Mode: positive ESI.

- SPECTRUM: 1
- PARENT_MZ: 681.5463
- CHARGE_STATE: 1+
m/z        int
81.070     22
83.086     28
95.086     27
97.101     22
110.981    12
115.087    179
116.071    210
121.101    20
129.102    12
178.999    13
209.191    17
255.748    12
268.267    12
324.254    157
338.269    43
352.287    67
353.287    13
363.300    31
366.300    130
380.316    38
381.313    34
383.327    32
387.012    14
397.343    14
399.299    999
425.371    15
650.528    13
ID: By mass alone: 116.071 C5H10NO2+, 115.087 C5H11N2O+. Formula: undetermined. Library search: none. RT 783 s.

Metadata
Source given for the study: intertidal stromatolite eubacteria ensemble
MS platform: Q Exactive
Preparation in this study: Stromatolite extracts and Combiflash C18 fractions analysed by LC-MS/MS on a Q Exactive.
Flag: 3
Material: stromatolite
Setting: intertidal pool
Dataset: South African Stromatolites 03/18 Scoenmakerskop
